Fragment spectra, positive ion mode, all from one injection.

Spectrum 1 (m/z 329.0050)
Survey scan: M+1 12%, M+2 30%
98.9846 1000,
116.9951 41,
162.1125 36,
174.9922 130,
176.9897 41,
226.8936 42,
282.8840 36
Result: Best ion formula, uncertain: C9H19Cl3O4P+. What was isolated is the M+2 isotope of that ion. Eluted at 90 s. Collision energy 57.

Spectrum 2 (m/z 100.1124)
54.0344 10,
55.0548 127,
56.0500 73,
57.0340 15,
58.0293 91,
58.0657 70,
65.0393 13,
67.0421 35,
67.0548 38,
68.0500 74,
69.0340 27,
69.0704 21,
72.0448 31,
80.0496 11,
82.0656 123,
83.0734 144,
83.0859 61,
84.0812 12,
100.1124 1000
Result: Likely formula C6H13N ([M+H]+, ion C6H14N+). The spectrum may be mixed. Eluted at 91 s. Collision energy 57.

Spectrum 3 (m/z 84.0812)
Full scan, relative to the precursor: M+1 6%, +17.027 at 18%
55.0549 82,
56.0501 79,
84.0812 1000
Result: Likely formula C5H9N ([M+H]+, ion C5H10N+). Eluted at 94 s. Collision energy 57.
Peak formulas, by exact mass: 55.0549 C4H7+ loss of CH3N; 56.0501 C3H6N+ loss of C2H4; 84.0812 C5H10N+ (precursor)
Ranked candidates for C5H9N [M+H]+: 1,2,3,6-Tetrahydropyridine, C1=CCNCC1 (26%); 2-methyl-1-pyrroline, CC1=NCCC1 (3%); something else (71%)

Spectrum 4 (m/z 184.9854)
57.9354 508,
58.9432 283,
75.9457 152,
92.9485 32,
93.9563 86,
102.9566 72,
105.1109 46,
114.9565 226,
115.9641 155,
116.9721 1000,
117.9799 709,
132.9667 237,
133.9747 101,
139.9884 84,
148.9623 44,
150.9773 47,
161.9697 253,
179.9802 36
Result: Reads as inorganic or metal-containing ion. Eluted at 96 s. Collision energy 57.

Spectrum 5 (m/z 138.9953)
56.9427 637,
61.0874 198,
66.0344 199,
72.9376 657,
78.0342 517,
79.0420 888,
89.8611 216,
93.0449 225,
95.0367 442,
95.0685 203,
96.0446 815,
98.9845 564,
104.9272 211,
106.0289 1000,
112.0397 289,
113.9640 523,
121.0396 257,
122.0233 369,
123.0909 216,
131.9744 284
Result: Formula: undetermined. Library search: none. Eluted at 97 s. Collision energy 57.

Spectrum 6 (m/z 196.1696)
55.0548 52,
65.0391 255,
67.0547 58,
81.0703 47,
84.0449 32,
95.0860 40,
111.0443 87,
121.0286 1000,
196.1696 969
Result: The ion is C12H22NO+. The spectrum may be mixed. Eluted at 104 s. Collision energy 57.

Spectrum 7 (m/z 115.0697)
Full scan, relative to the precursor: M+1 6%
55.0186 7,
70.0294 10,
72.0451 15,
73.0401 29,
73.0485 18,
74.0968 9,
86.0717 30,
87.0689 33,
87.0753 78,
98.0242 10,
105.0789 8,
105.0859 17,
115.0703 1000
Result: The ion is C4H8N3O+. What was isolated is the M+1 isotope of that ion. Eluted at 104 s. Collision energy 57.

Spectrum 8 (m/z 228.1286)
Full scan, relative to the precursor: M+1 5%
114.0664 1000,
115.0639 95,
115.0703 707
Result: The ion is C8H15N6O2+. What was isolated is the M+1 isotope of that ion. Eluted at 106 s. Collision energy 57.

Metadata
Acquired on: Thermo Q Exactive HF hybrid Orbitrap
This injection: medium: Brain Heart Infusion; run type: medium control; material: bacterial growth medium; chromatography: HILIC; ACQUITY UPLC BEH Amide (150 x 2.1mm,1.7um)
Title: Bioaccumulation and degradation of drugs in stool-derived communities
